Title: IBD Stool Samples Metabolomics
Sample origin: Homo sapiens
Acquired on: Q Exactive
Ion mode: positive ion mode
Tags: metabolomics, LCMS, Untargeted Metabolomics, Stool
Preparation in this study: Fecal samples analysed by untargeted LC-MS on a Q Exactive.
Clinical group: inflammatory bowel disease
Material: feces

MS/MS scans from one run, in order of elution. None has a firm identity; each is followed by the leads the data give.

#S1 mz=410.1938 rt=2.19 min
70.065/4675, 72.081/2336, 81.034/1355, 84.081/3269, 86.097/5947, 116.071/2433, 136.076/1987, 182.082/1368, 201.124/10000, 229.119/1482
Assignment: [M+H]+ of C19H27N3O7; a weak lead is Asp-Ile-Tyr, CCC(C)C(NC(=O)C(N)CC(=O)O)C(=O)NC(Cc1ccc(O)cc1)C(=O)O or something close to it.
Fragment ions: 70.065 = C4H8N+ | 72.081 = C4H10N+ | 81.034 = C5H5O+ | 84.081 = C5H10N+ | 86.097 = C5H12N+ | 116.071 = C5H10NO2+ | 136.076 = C8H10NO+ | 182.082 = C9H12NO3+ | 201.124 = C9H17N2O3+ | 229.119 = C10H17N2O4+
Candidates for C19H27N3O7 [M+H]+, with the chance of each: Asp-Ile-Tyr, CCC(C)C(NC(=O)C(N)CC(=O)O)C(=O)NC(Cc1ccc(O)cc1)C(=O)O: 0.32 | Asp-Leu-Tyr, CC(C)CC(NC(=O)C(N)CC(=O)O)C(=O)NC(Cc1ccc(O)cc1)C(=O)O: 0.08 | none of these: 0.60

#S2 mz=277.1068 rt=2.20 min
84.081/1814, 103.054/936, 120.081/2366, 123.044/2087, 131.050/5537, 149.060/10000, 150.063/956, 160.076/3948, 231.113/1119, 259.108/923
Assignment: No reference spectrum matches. No confident formula. Neutral losses: C6H10O4 to 131.050. Fragments with one fitting formula: 123.044 C7H7O2+, 120.081 C8H10N+, 103.054 C8H7+, 84.081 C5H10N+. Often a marker: 120.081 (phenylalanine immonium), 84.081 (lysine or pipecolate immonium); isomers are possible.

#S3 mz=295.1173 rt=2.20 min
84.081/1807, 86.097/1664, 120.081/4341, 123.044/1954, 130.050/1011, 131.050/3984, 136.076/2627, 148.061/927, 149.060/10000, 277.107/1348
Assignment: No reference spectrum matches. No confident formula. Neutral losses: H2O to 277.107, C6H10O4 to 149.060. Fragments with one fitting formula: 148.061 C5H10NO4+, 136.076 C8H10NO+, 130.050 C5H8NO3+, 123.044 C7H7O2+, 120.081 C8H10N+, 86.097 C5H12N+, 84.081 C5H10N+. Often a marker: 136.076 (tyrosine immonium), 120.081 (phenylalanine immonium), 86.097 (leucine or isoleucine immonium); isomers are possible.

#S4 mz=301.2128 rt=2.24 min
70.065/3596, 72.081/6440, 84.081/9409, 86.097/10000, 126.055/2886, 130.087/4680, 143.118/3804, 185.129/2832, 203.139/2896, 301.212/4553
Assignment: Best ion formula, uncertain: C15H29N2O4+. The call may need more than this one scan.
Fragment ions: 70.065 = C4H8N+ | 72.081 = C4H10N+ | 84.081 = C5H10N+ | 86.097 = C5H12N+ | 126.055 = C6H8NO2+ | 130.087 = C6H12NO2+ | 143.118 = C7H15N2O+ | 185.129 = C9H17N2O2+ | 203.139 = C9H19N2O3+ loss of C6H10O | 301.212 = C15H29N2O4+ precursor
Candidates for C15H28N2O4 [M+H]+, with the chance of each: CCCCCCCC(=O)NC(CCCNC(C)=O)C(=O)O (in silico): 0.05 | CCCCCCCC(=O)NCCCC(NC(C)=O)C(=O)O (in silico): 0.05 | none of these: 0.90

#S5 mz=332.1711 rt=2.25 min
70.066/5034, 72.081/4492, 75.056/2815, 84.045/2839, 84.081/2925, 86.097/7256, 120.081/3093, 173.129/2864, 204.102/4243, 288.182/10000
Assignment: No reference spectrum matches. Ranked ion formulas (unconfirmed): C15H26NO7+ (68% of fragment height). Neutral losses: CO2 to 288.182. Fragments with one fitting formula: 173.129 C8H17N2O2+, 120.081 C8H10N+, 86.097 C5H12N+, 84.081 C5H10N+, 84.045 C4H6NO+, 75.056 C2H7N2O+, 72.081 C4H10N+, 70.066 C4H8N+. Often a marker: 120.081 (phenylalanine immonium), 86.097 (leucine or isoleucine immonium), 84.081 (lysine or pipecolate immonium); isomers are possible.

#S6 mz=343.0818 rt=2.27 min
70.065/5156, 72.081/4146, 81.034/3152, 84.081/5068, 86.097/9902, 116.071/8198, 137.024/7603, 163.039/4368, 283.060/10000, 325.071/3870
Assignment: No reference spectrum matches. Ranked ion formulas (unconfirmed): C10H21N2O7P2+ (97% of fragment height). Neutral losses: H2O to 325.071, C2H4O2 to 283.060. Fragments with one fitting formula: 116.071 C5H10NO2+, 86.097 C5H12N+, 84.081 C5H10N+, 81.034 C5H5O+, 72.081 C4H10N+, 70.065 C4H8N+. Often a marker: 86.097 (leucine or isoleucine immonium), 84.081 (lysine or pipecolate immonium), 70.065 (proline immonium); isomers are possible.

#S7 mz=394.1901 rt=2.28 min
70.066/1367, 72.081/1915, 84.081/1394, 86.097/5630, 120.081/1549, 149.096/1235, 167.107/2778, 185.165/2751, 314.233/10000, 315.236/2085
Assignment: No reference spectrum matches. No confident formula. Neutral losses: SO3 to 314.233. Fragments with one fitting formula: 149.096 C10H13O+, 120.081 C8H10N+, 86.097 C5H12N+, 84.081 C5H10N+, 72.081 C4H10N+, 70.066 C4H8N+. Often a marker: 120.081 (phenylalanine immonium), 86.097 (leucine or isoleucine immonium); isomers are possible.

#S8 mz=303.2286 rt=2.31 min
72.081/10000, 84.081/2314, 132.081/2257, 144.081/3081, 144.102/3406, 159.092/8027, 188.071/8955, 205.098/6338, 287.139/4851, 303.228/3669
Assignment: Likely formula C15H30N2O4 ([M+H]+, ion C15H31N2O4+).
Fragment ions: 72.081 = C4H10N+ | 84.081 = C5H10N+ | 132.081 = C9H10N+ | 144.081 = C10H10N+ | 144.102 = C7H14NO2+ | 159.092 = C10H11N2+ | 303.228 = C15H31N2O4+ precursor

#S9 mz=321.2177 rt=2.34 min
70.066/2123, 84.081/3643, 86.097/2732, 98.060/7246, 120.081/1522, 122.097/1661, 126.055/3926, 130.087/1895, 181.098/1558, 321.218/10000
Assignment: Best ion formula, uncertain: C18H29N2O3+.
Fragment ions: 70.066 = C4H8N+ | 84.081 = C5H10N+ | 86.097 = C5H12N+ | 98.060 = C5H8NO+ | 120.081 = C8H10N+ | 122.097 = C8H12N+ | 126.055 = C6H8NO2+ | 130.087 = C6H12NO2+ | 181.098 = C9H13N2O2+ | 321.218 = C18H29N2O3+ precursor

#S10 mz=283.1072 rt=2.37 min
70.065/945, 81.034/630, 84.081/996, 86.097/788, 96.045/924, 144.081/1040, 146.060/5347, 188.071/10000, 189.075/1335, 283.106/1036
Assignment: Best ion formula, uncertain: C16H15N2O3+. A better scan would help confirm this.
Fragment ions: 70.065 = C4H8N+ | 81.034 = C5H5O+ | 96.045 = C5H6NO+ | 144.081 = C10H10N+ | 146.060 = C9H8NO+ | 188.071 = C11H10NO2+ loss of C5H5NO | 283.106 = C16H15N2O3+ precursor
Candidates for C16H15N2O3 [M]+, with the chance of each: O=C(O)C(Cc1c[nH]c2ccccc12)[n+]1cccc(O)c1 (in silico): 0.18 | none of these: 0.82

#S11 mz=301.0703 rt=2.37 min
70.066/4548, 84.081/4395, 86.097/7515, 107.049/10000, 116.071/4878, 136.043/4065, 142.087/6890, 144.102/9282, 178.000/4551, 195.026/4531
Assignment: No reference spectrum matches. Ranked ion formulas (unconfirmed): C8H17N2O8S+ (78% of fragment height). Fragments with one fitting formula: 144.102 C7H14NO2+, 142.087 C7H12NO2+, 116.071 C5H10NO2+, 107.049 C7H7O+, 86.097 C5H12N+, 84.081 C5H10N+, 70.066 C4H8N+. Often a marker: 86.097 (leucine or isoleucine immonium), 84.081 (lysine or pipecolate immonium), 70.066 (proline immonium); isomers are possible.

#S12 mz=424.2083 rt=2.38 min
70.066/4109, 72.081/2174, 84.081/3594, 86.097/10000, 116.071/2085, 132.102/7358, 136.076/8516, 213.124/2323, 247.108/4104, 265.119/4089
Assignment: [M+H]+ of C20H29N3O7; a weak lead is Glu-Leu-Tyr, CC(C)CC(NC(=O)C(N)CCC(=O)O)C(=O)NC(Cc1ccc(O)cc1)C(=O)O or something close to it.
Fragment ions: 70.066 = C4H8N+ | 72.081 = C4H10N+ | 84.081 = C5H10N+ | 86.097 = C5H12N+ | 116.071 = C5H10NO2+ | 132.102 = C6H14NO2+ | 136.076 = C8H10NO+ | 213.124 = C10H17N2O3+ | 247.108 = C13H15N2O3+ | 265.119 = C13H17N2O4+

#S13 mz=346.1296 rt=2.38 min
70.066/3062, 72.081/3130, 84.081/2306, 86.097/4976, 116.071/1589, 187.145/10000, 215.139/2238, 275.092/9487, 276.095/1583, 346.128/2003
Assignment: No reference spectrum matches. Ranked ion formulas (unconfirmed): C16H22ClN3NaO2+ (92% of fragment height). Fragments with one fitting formula: 116.071 C5H10NO2+, 86.097 C5H12N+, 84.081 C5H10N+, 72.081 C4H10N+, 70.066 C4H8N+. Often a marker: 86.097 (leucine or isoleucine immonium), 84.081 (lysine or pipecolate immonium), 70.066 (proline immonium); isomers are possible.

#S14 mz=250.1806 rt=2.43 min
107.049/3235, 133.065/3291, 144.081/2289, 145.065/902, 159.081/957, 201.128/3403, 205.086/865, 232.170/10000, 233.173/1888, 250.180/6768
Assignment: Likely N,O-Didesvenlafaxine, CNCC(c1ccc(O)cc1)C1(O)CCCCC1 (C15H23NO2, [M+H]+).
Fragment ions: 107.049 = C7H7O+ | 133.065 = C9H9O+ | 201.128 = C14H17O+ loss of CH7NO | 232.170 = C15H22NO+ loss of H2O | 250.180 = C15H24NO2+ precursor
Candidates for C15H23NO2 [M+H]+, with the chance of each: N,O-Didesvenlafaxine, CNCC(c1ccc(O)cc1)C1(O)CCCCC1: 0.76 | CNCC1(C)CCCCC1(O)c1cccc(O)c1: 0.04 | none of these: 0.20

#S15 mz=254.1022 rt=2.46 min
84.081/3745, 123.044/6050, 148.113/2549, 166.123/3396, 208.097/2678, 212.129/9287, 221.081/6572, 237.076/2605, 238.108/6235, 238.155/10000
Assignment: Best ion formula, uncertain: C12H16NO5+.
Fragment ions: 84.081 = C5H10N+ | 123.044 = C7H7O2+ | 148.113 = C10H14N+ | 166.123 = C10H16NO+ loss of C2O4 | 208.097 = C11H14NO3+ loss of CH2O2 | 237.076 = C12H13O5+ loss of NH3

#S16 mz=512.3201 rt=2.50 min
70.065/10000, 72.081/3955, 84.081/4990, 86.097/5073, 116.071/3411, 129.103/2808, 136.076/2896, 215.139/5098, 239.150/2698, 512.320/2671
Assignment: Likely formula C23H41N7O6 ([M+H]+, ion C23H42N7O6+). A better scan would help confirm this.
Fragment ions: 70.065 = C4H8N+ | 72.081 = C4H10N+ | 84.081 = C5H10N+ | 86.097 = C5H12N+ | 116.071 = C5H10NO2+ | 129.103 = C6H13N2O+ | 136.076 = C8H10NO+ | 215.139 = C10H19N2O3+ | 512.320 = C23H42N7O6+ precursor

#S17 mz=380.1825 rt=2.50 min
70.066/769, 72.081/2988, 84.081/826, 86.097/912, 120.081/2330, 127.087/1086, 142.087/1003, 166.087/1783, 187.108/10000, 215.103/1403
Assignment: [M+H]+ of C18H25N3O6; a weak lead is Asp-Val-Phe, CC(C)C(NC(=O)C(N)CC(=O)O)C(=O)NC(Cc1ccccc1)C(=O)O or something close to it.
Fragment ions: 70.066 = C4H8N+ | 72.081 = C4H10N+ | 84.081 = C5H10N+ | 86.097 = C5H12N+ | 120.081 = C8H10N+ | 127.087 = C6H11N2O+ | 142.087 = C7H12NO2+ | 166.087 = C9H12NO2+ | 187.108 = C8H15N2O3+ | 215.103 = C9H15N2O4+
Candidates for C18H25N3O6 [M+H]+, with the chance of each: Asp-Val-Phe, CC(C)C(NC(=O)C(N)CC(=O)O)C(=O)NC(Cc1ccccc1)C(=O)O: 0.66 | none of these: 0.34

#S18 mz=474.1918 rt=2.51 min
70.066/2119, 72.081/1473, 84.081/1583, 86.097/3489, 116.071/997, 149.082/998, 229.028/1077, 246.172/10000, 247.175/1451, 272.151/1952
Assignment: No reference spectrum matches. No confident formula. Fragments with one fitting formula: 149.082 C7H9N4+, 116.071 C5H10NO2+, 86.097 C5H12N+, 84.081 C5H10N+, 72.081 C4H10N+, 70.066 C4H8N+. Often a marker: 86.097 (leucine or isoleucine immonium), 84.081 (lysine or pipecolate immonium), 70.066 (proline immonium); isomers are possible.

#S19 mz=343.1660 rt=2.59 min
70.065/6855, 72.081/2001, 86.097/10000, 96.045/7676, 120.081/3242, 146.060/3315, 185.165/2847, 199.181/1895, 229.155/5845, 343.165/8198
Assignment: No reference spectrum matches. Ranked ion formulas (unconfirmed): C19H23N2O4+ (83% of fragment height). Top candidate: [M+H]+ of C19H22N2O4. If C19H23N2O4+: main product ions: 146.060 C9H8NO+, 120.081 C8H10N+, 96.045 C5H6NO+, 86.097 C5H12N+, 72.081 C4H10N+, 70.065 C4H8N+.

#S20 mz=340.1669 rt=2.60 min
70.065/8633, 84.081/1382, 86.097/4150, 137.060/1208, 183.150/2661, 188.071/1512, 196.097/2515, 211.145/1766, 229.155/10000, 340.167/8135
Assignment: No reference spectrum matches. No confident formula. Fragments with one fitting formula: 86.097 C5H12N+, 84.081 C5H10N+, 70.065 C4H8N+. Often a marker: 86.097 (leucine or isoleucine immonium), 70.065 (proline immonium); isomers are possible.

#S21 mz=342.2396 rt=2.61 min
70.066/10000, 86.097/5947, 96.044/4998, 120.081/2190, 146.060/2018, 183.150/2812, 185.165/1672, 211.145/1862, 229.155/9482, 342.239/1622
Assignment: Likely formula C17H31N3O4 ([M+H]+, ion C17H32N3O4+).
Fragment ions: 70.066 = C4H8N+ | 86.097 = C5H12N+ | 96.044 = C5H6NO+ | 120.081 = C8H10N+ | 146.060 = C9H8NO+ | 183.150 = C10H19N2O+ | 185.165 = C10H21N2O+ | 211.145 = C11H19N2O2+ | 229.155 = C11H21N2O3+ | 342.239 = C17H32N3O4+ precursor
Candidates for C17H31N3O4 [M+H]+, with the chance of each: diprotin A, CCC(C)C(N)C(=O)N1CCCC1C(=O)NC(C(=O)O)C(C)CC: 0.13 | Ile-Leu-Pro, CCC(C)C(N)C(=O)NC(CC(C)C)C(=O)N1CCCC1C(=O)O: 0.05 | Ile-Ile-Pro, CCC(C)C(N)C(=O)NC(C(=O)N1CCCC1C(=O)O)C(C)CC: 0.04 | none of these: 0.78

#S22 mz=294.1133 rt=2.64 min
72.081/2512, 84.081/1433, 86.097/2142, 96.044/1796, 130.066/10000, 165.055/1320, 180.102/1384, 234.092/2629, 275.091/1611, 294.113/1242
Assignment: Likely formula C18H15NO3 ([M+H]+, ion C18H16NO3+). A better scan would help confirm this.
Fragment ions: 96.044 = C5H6NO+ | 130.066 = C9H8N+ | 165.055 = C9H9O3+ | 234.092 = C16H12NO+ loss of C2H4O2 | 294.113 = C18H16NO3+ precursor

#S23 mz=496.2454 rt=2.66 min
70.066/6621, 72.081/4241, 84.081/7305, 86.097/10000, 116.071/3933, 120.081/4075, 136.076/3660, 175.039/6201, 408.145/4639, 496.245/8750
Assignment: Best ion formula, uncertain: C27H34N3O6+.
Fragment ions: 70.066 = C4H8N+ | 72.081 = C4H10N+ | 84.081 = C5H10N+ | 86.097 = C5H12N+ | 116.071 = C5H10NO2+ | 120.081 = C8H10N+ | 136.076 = C8H10NO+ | 175.039 = C10H7O3+ | 408.145 = C23H22NO6+ loss of C4H12N2 | 496.245 = C27H34N3O6+ precursor
Candidates for C27H33N3O6 [M+H]+, with the chance of each: COc1c2ccc(c1OC)Oc1cc(ccc1O)C=CC(=O)NCCCNCCCCNC(=O)C=C2: 0.09 | COc1cc2cc(OC)c1C=CC(=O)NCCCCNCCCNC(=O)C=Cc1ccc(O)c(c1)O2: 0.05 | COc1cc2ccc1Oc1cc(cc(OC)c1O)C=CC(=O)NCCCCNCCCNC(=O)C=C2 (in silico): 0.04 | none of these: 0.82

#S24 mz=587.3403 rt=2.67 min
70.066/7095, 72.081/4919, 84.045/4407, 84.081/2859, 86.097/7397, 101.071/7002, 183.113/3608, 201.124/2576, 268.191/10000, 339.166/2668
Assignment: Likely formula C26H46N6O9 ([M+H]+, ion C26H47N6O9+).
Fragment ions: 70.066 = C4H8N+ | 72.081 = C4H10N+ | 84.045 = C4H6NO+ | 84.081 = C5H10N+ | 86.097 = C5H12N+ | 101.071 = C4H9N2O+ | 183.113 = C9H15N2O2+ | 201.124 = C9H17N2O3+ | 268.191 = C15H26NO3+

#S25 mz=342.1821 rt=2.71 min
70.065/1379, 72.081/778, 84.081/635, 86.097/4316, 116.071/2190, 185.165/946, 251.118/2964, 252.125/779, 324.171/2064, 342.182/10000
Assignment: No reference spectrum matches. Ranked ion formulas (unconfirmed): C19H24N3O3+ (88% of fragment height). Top candidate: [M+H]+ of C19H23N3O3. If C19H24N3O3+: fragments: 324.171 C19H22N3O2+, 251.118 C16H15N2O+, 116.071 C5H10NO2+, 86.097 C5H12N+, 84.081 C5H10N+, 72.081 C4H10N+, 70.065 C4H8N+. Neutral losses: H2O to 324.171, C3H9NO2 to 251.118.

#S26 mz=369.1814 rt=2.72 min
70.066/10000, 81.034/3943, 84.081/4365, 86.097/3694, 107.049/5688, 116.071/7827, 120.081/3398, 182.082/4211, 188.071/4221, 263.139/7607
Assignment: Best ion formula, uncertain: C21H25N2O4+.
Fragment ions: 70.066 = C4H8N+ | 81.034 = C5H5O+ | 84.081 = C5H10N+ | 86.097 = C5H12N+ | 107.049 = C7H7O+ | 116.071 = C5H10NO2+ | 120.081 = C8H10N+ | 182.082 = C9H12NO3+ | 188.071 = C11H10NO2+ | 263.139 = C14H19N2O3+
Candidates for C21H21NO4 [M+NH4]+, with the chance of each: CN1CCCCC1c1c(O)cc(O)c2c(=O)cc(-c3ccccc3)oc12: 0.22 | none of these: 0.78

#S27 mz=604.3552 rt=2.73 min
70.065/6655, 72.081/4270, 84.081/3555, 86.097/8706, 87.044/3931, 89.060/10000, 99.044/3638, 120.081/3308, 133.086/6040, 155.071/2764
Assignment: Best ion formula, uncertain: C26H54NO14+.
Fragment ions: 87.044 = C4H7O2+ | 89.060 = C4H9O2+ | 99.044 = C5H7O2+ | 133.086 = C6H13O3+ | 155.071 = C8H11O3+

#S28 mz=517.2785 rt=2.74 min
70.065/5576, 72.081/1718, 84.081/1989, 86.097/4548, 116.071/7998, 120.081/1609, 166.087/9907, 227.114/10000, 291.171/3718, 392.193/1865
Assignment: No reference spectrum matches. No confident formula. Fragments with one fitting formula: 120.081 C8H10N+, 116.071 C5H10NO2+, 86.097 C5H12N+, 84.081 C5H10N+, 72.081 C4H10N+, 70.065 C4H8N+. Often a marker: 120.081 (phenylalanine immonium), 86.097 (leucine or isoleucine immonium), 84.081 (lysine or pipecolate immonium); isomers are possible.

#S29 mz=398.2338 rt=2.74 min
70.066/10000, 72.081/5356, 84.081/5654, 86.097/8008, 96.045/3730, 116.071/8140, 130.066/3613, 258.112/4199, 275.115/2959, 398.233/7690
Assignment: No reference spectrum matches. Ranked ion formulas (unconfirmed): C24H32NO4+ (88% of fragment height). Top candidate: [M+H]+ of C24H31NO4. If C24H32NO4+: main product ions: 258.112 C15H16NO3+, 130.066 C9H8N+, 116.071 C5H10NO2+, 96.045 C5H6NO+, 86.097 C5H12N+, 84.081 C5H10N+, 72.081 C4H10N+, 70.066 C4H8N+.

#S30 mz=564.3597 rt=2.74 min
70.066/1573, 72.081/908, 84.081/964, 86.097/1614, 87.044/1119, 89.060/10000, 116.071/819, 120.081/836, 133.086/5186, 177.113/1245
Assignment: Likely dodecaethylene glycol, OCCOCCOCCOCCOCCOCCOCCOCCOCCOCCOCCOCCO (C24H50O13, [M+NH4]+).
Fragment ions: 87.044 = C4H7O2+ | 89.060 = C4H9O2+ | 133.086 = C6H13O3+ | 177.113 = C8H17O4+
Candidates for C24H50O13 [M+NH4]+, with the chance of each: dodecaethylene glycol, OCCOCCOCCOCCOCCOCCOCCOCCOCCOCCOCCOCCO: 0.75 | none of these: 0.25

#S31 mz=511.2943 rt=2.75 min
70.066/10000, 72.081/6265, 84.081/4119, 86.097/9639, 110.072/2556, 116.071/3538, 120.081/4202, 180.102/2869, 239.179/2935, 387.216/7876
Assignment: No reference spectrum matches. No confident formula. Fragments with one fitting formula: 120.081 C8H10N+, 116.071 C5H10NO2+, 110.072 C5H8N3+, 86.097 C5H12N+, 84.081 C5H10N+, 72.081 C4H10N+, 70.066 C4H8N+. Often a marker: 120.081 (phenylalanine immonium), 110.072 (histidine immonium), 84.081 (lysine or pipecolate immonium); isomers are possible.

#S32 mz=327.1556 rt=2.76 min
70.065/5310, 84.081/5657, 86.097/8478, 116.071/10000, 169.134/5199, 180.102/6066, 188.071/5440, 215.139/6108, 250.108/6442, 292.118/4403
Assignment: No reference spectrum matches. Ranked ion formulas (unconfirmed): C15H23N2O6+ (91% of fragment height). Top candidate: [M+H]+ of C15H22N2O6. If C15H23N2O6+: peaks explained: 292.118 C15H18NO5+, 250.108 C13H16NO4+, 215.139 C10H19N2O3+, 180.102 C10H14NO2+, 169.134 C9H17N2O+, 116.071 C5H10NO2+, 86.097 C5H12N+, 84.081 C5H10N+, 70.065 C4H8N+. Neutral losses: H2O + NH3 to 292.118.

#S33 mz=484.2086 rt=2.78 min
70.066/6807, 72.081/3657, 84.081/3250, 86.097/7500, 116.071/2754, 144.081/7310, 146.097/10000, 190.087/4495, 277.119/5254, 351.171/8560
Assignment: Best ion formula, uncertain: C25H30N3O7+.
Fragment ions: 70.066 = C4H8N+ | 72.081 = C4H10N+ | 84.081 = C5H10N+ | 86.097 = C5H12N+ | 116.071 = C5H10NO2+ | 144.081 = C10H10N+ | 146.097 = C10H12N+ | 190.087 = C11H12NO2+ | 277.119 = C14H17N2O4+ | 351.171 = C21H23N2O3+
Candidates for C25H29N3O7 [M+H]+, with the chance of each: NC(COC(=O)C(CCc1ccccc1)NC1CCc2ccccc2N(CC(=O)O)C1=O)C(=O)O: 0.19 | none of these: 0.81

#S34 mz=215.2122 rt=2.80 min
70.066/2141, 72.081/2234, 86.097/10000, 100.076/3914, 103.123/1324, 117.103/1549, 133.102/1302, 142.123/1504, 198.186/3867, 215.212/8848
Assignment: Best ion formula, uncertain: C12H27N2O+. The call may need more than this one scan.
Fragment ions: 70.066 = C4H8N+ | 72.081 = C4H10N+ | 86.097 = C5H12N+ | 100.076 = C5H10NO+ | 103.123 = C5H15N2+ | 117.103 = C5H13N2O+ loss of C7H14 | 142.123 = C8H16NO+ loss of C4H11N | 198.186 = C12H24NO+ loss of NH3 | 215.212 = C12H27N2O+ precursor
